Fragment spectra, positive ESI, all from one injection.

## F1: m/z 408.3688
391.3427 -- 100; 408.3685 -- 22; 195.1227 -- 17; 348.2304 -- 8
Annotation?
[M+NH4]+ of C22H46O5; a weak lead is 2-[2-[2-(2-tetradecoxyethoxy)ethoxy]ethoxy]ethanol, CCCCCCCCCCCCCCOCCOCCOCCOCCO or something close to it. (p = 0.61). tR 2.8 min.
Peak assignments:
- 195.1227 = C8H19O5+
- 391.3427 = C22H47O5+ (loss of NH3)
- 408.3685 = precursor
Possible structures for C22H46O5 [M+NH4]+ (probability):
- 2-[2-[2-(2-tetradecoxyethoxy)ethoxy]ethoxy]ethanol, CCCCCCCCCCCCCCOCCOCCOCCOCCO (61%)
- something else (39%)

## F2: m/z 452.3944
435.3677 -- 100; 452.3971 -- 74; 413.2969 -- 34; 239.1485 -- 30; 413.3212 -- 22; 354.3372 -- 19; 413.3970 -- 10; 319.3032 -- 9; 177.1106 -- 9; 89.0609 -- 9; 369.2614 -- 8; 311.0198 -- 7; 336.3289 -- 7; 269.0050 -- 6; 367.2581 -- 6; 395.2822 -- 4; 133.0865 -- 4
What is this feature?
[M+NH4]+ of C24H50O6; a weak lead is CCCCCCCCCCCCCCOCCOCCOCCOCCOCCO or something close to it. This scan alone may not settle the call. (p = 0.52). tR 2.7 min.
Peak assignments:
- 239.1485 = C10H23O6+
- 354.3372 = C22H44NO2+ (loss of C2H10O4)
- 435.3677 = C24H51O6+ (loss of NH3)
- 452.3971 = precursor

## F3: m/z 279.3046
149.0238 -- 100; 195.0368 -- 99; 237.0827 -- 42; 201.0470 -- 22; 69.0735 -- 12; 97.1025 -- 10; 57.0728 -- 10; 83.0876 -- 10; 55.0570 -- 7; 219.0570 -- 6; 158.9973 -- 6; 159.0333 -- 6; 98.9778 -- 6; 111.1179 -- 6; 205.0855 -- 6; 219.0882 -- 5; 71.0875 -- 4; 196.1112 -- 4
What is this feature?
Composition C20H39+; not identified further. This scan alone may not settle the call. Much of the strong signal is not assigned to this ion. tR 2.7 min.

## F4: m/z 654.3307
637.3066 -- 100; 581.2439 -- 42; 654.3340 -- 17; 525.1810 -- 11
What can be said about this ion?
Tentatively CC(C)(C)c1ccc(OP2(=O)OCC3(CO2)COP(=O)(Oc2ccc(C(C)(C)C)cc2C(C)(C)C)OC3)c(C(C)(C)C)c1 (C33H50O8P2, [M+NH4]+). (p = 0.63). tR 2.6 min.
Peak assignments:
- 525.1810 = C25H35O8P2+
- 581.2439 = C29H43O8P2+ (loss of C4H11N)
- 637.3066 = C33H51O8P2+ (loss of NH3)
- 654.3340 = precursor
Possible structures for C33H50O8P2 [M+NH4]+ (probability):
- CC(C)(C)c1ccc(OP2(=O)OCC3(CO2)COP(=O)(Oc2ccc(C(C)(C)C)cc2C(C)(C)C)OC3)c(C(C)(C)C)c1 (63%)
- something else (37%)

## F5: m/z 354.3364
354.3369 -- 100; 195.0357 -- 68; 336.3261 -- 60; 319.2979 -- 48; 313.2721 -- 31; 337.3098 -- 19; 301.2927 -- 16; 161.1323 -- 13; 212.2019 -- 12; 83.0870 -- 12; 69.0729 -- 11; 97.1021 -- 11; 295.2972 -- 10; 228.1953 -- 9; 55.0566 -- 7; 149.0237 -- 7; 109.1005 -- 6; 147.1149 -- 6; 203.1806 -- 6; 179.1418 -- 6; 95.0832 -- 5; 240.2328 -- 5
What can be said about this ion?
Composition C22H44NO2+; not identified further. This scan alone may not settle the call. (p = 0.97). tR 2.6 min.
Peak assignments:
- 97.1021 = C7H13+
- 109.1005 = C8H13+
- 161.1323 = C12H17+
- 212.2019 = C13H26NO+
- 228.1953 = C13H26NO2+
- 240.2328 = C15H30NO+
- 319.2979 = C22H39O+ (loss of H2O + NH3)
- 336.3261 = C22H42NO+ (loss of H2O)
- 337.3098 = C22H41O2+ (loss of NH3)
- 354.3369 = precursor

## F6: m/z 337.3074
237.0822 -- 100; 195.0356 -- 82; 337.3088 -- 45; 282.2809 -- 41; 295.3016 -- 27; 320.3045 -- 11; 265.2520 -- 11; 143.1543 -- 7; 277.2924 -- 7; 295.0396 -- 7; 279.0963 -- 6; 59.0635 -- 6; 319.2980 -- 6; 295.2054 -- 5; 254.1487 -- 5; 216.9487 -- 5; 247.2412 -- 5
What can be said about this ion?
Ion formula probably C22H41O2+. Another ion of the same compound would help confirm this. Much of the strong signal is not assigned to this ion. tR 2.7 min.

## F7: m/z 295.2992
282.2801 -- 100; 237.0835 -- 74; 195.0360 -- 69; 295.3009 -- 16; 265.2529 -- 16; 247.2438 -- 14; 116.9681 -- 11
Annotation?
Ion formula probably C20H39O+. May be an in-source fragment. Much of the strong signal is not assigned to this ion. tR 2.7 min.

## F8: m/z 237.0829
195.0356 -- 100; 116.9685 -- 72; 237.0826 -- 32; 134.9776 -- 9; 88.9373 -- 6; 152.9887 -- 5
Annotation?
Reads as calcium adduct ion (CaC8H21O3S+). (p = 0.93). tR 2.7 min.

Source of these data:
Species: Rattus norvegicus
Preparation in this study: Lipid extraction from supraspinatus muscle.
Health: rotator cuff tear
Setting: left shoulder
Time: 30 days after surgery
Material: supraspinatus muscle
Dataset: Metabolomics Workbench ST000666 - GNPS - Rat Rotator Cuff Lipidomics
Keywords: Metabolomics Workbench, ST000666, MS analysis
